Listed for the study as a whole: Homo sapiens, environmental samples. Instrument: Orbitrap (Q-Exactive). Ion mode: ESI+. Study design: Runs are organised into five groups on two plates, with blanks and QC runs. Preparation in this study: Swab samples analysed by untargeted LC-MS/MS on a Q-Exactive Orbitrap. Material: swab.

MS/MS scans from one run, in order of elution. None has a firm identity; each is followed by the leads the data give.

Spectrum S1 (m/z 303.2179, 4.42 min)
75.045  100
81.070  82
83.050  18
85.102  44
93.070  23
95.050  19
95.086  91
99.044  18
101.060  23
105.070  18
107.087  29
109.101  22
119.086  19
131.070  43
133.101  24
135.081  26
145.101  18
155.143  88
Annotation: Tentative composition C16H31O5+.

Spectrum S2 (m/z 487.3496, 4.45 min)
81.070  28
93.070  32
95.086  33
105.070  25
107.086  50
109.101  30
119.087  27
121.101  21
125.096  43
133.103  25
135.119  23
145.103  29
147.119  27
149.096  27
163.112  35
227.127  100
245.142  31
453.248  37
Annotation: Low-mass fragments fit 163.112 C11H15O+, 149.096 C10H13O+, 125.096 C8H13O+, 109.101 C8H13+, 107.086 C8H11+, 95.086 C7H11+, 93.070 C7H9+, 81.070 C6H9+. No formula scored well. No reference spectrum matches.

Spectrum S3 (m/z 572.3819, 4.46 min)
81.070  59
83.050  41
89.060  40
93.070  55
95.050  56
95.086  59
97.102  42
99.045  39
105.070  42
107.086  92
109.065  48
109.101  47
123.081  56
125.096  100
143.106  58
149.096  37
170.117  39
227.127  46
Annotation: Tentative composition C30H54NO9+. The call may need more than this one scan.

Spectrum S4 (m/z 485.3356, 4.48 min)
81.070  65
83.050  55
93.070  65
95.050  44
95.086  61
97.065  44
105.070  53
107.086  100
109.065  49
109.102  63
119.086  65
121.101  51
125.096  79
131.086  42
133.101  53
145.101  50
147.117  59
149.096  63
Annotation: Low-mass fragments fit 149.096 C10H13O+, 125.096 C8H13O+, 119.086 C9H11+, 109.102 C8H13+, 107.086 C8H11+, 95.086 C7H11+, 93.070 C7H9+, 81.070 C6H9+. Formula candidates: C29H45N2O4+ 0.14. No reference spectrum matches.

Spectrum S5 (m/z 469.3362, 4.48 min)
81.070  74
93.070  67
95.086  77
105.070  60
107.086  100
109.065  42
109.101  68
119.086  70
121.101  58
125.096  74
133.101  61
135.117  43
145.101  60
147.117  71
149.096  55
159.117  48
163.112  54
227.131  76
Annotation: Tentative composition C23H49O9+. This ion alone may not settle the call.

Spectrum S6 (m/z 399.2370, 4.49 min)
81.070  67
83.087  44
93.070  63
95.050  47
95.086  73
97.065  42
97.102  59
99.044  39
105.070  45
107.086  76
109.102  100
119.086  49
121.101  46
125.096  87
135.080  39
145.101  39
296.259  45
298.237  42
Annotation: C21H35O7+; most likely C21H34O7 as [M+H]+. No structure assigned. A better scan would help confirm this.

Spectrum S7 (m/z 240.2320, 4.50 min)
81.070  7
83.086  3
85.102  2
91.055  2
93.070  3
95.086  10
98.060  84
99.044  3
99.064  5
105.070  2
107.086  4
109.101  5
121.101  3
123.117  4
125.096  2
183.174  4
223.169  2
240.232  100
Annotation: Tentative composition C15H30NO+. May be an in-source fragment.

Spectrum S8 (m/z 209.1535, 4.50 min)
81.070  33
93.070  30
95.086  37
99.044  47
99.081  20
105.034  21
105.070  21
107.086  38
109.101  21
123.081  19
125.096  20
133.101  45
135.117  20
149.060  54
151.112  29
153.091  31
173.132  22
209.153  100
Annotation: Neutral losses: 2 H2O to 173.132, C4H8 to 153.091. C13H21O2+; most likely C13H20O2 as [M+H]+. No structure assigned.
Possible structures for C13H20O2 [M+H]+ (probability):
5% CC(=O)C=CC12OC1(C)CCCC2(C)C
5% hydroxy-beta-ionone, CC(=O)C=CC1=C(C)CC(O)CC1(C)C
90% none of these

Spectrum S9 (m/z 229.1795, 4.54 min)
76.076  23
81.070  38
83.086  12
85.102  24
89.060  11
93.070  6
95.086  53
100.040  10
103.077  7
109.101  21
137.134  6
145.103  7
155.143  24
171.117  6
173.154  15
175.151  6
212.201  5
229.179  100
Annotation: Probably MG 10:0, C13H26O4, as [M+H-H2O]+.

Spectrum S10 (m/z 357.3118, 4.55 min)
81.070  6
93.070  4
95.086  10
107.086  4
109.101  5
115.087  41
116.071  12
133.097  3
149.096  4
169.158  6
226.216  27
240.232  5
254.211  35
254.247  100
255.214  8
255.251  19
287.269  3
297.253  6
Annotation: C20H41N2O3+; most likely C20H40N2O3 as [M+H]+. No structure assigned. Class: Carboxylic acids and derivatives.
Possible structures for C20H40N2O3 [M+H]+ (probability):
30% carboxymethyl-dimethyl-[3-(tridecanoylamino)propyl]azanium, CCCCCCCCCCCCC(=O)NCCC[N+](C)(C)CC(=O)[O-]
22% 2,5-diaminopentanoic acid pentadecanoic acid, CCCCCCCCCCCCCCC(=O)NC(CCCN)C(=O)O
3% Lys-C14:0, CCCCCCCCCCCCCC(=O)NC(CCCCN)C(=O)O
45% none of these

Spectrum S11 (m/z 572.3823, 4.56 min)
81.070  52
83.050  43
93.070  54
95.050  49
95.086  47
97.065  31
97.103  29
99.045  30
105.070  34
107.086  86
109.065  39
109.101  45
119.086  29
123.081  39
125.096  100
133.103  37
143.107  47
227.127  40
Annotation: Tentative composition C30H54NO9+.

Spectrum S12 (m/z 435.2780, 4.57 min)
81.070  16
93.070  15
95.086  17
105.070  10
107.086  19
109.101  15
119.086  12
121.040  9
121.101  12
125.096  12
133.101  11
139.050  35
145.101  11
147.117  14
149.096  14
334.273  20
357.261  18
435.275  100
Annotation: Low-mass fragments fit 149.096 C10H13O+, 147.117 C11H15+, 139.050 C6H7N2O2+, 109.101 C8H13+, 107.086 C8H11+, 95.086 C7H11+, 93.070 C7H9+, 81.070 C6H9+. Formula candidates: C23H39N4O2S+ 0.13. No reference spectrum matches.

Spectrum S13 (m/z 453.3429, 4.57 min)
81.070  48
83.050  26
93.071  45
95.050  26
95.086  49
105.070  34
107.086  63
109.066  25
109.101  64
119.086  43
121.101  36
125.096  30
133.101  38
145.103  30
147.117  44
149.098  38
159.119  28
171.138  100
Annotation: Tentative composition C24H45N4O4+. The call may need more than this one scan.
Possible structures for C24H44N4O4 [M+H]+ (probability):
20% O=C1CCCCCNC(=O)CCCCCNC(=O)CCCCCNC(=O)CCCCCN1
80% none of these

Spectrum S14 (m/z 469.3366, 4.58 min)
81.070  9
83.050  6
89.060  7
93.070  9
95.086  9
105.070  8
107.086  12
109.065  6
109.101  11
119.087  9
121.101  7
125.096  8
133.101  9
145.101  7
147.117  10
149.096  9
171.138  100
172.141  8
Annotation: Low-mass fragments fit 149.096 C10H13O+, 147.117 C11H15+, 133.101 C10H13+, 109.101 C8H13+, 107.086 C8H11+, 95.086 C7H11+, 93.070 C7H9+, 81.070 C6H9+. Formula candidates: C23H49O9+ 0.52. Top candidate: [M+H]+ of C23H48O9. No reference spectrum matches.

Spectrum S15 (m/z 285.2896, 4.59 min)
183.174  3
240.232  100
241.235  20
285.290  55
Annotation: Neutral losses: C2H7N to 240.232. Likely N-[3-(Dimethylamino)propyl]dodecanamide, CCCCCCCCCCCC(=O)NCCCN(C)C or a close isomer (C17H36N2O, [M+H]+). Class: Fatty Acyls.
Possible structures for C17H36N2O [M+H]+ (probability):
90% N-[3-(Dimethylamino)propyl]dodecanamide, CCCCCCCCCCCC(=O)NCCCN(C)C
10% none of these

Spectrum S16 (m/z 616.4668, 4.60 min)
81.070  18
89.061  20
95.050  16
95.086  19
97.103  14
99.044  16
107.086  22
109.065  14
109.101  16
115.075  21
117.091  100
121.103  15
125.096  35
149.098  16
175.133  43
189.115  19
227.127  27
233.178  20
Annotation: Low-mass fragments fit 125.096 C8H13O+, 117.091 C6H13O2+, 115.075 C6H11O2+, 109.101 C8H13+, 107.086 C8H11+, 95.086 C7H11+, 95.050 C6H7O+, 81.070 C6H9+. No formula scored well. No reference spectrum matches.

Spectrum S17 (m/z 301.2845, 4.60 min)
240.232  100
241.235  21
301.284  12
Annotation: Likely lauramidopropyl dimethylamine oxide, CCCCCCCCCCCC(=O)NCCC[N+](C)(C)[O-] or a close isomer (C17H36N2O2, [M+H]+). Class: Fatty Acyls.
Possible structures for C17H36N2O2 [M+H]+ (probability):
76% lauramidopropyl dimethylamine oxide, CCCCCCCCCCCC(=O)NCCC[N+](C)(C)[O-]
24% none of these

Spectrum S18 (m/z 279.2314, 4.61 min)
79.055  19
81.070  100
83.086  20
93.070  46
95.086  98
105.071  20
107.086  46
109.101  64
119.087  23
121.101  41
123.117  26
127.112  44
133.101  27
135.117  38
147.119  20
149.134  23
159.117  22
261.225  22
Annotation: Low-mass fragments fit 135.117 C10H15+, 127.112 C8H15O+, 121.101 C9H13+, 109.101 C8H13+, 107.086 C8H11+, 95.086 C7H11+, 93.070 C7H9+, 81.070 C6H9+. Formula candidates: C18H31O2+ 0.73. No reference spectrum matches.

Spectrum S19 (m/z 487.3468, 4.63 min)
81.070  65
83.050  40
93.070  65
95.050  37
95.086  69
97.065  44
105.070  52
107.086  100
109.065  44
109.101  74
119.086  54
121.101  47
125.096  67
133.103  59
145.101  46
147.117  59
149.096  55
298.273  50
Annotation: Low-mass fragments fit 149.096 C10H13O+, 147.117 C11H15+, 125.096 C8H13O+, 109.101 C8H13+, 107.086 C8H11+, 95.086 C7H11+, 93.070 C7H9+, 81.070 C6H9+. No formula scored well. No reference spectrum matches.

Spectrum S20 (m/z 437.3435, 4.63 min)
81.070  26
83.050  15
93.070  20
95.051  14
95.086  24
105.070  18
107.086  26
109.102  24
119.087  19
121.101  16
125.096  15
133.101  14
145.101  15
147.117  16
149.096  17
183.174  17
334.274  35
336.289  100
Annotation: Low-mass fragments fit 149.096 C10H13O+, 121.101 C9H13+, 109.102 C8H13+, 107.086 C8H11+, 105.070 C8H9+, 95.086 C7H11+, 93.070 C7H9+, 81.070 C6H9+. No formula scored well. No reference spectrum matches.

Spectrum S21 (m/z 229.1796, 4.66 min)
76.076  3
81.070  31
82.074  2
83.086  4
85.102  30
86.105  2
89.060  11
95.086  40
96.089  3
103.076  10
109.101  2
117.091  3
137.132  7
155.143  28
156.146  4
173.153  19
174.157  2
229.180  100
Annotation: Probably MG 10:0, C13H26O4, as [M+H-H2O]+.

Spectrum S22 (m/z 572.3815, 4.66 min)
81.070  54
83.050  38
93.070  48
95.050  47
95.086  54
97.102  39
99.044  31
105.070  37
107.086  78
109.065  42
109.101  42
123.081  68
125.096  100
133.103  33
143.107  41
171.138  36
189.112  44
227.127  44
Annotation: Low-mass fragments fit 125.096 C8H13O+, 109.101 C8H13+, 109.065 C7H9O+, 107.086 C8H11+, 95.086 C7H11+, 95.050 C6H7O+, 93.070 C7H9+, 81.070 C6H9+. No formula scored well. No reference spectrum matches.

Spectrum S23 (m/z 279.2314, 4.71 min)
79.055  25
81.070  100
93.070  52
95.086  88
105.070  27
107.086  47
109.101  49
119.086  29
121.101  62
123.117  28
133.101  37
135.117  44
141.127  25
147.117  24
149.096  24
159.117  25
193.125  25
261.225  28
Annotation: Probably FA 18:3, C18H30O2, as [M+H]+.

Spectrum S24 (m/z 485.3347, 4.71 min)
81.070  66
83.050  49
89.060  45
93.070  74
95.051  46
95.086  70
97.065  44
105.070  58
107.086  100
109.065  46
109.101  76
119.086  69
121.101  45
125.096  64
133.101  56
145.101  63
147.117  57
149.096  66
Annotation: Tentative composition C22H50N2O7P+. This ion alone may not settle the call.

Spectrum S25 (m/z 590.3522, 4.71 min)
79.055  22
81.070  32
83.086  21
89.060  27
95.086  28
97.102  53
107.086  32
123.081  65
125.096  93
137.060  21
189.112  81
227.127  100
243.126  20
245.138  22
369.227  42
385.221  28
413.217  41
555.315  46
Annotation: Neutral losses: H2O + NH3 to 555.315. Tentative composition C29H52NO11+.
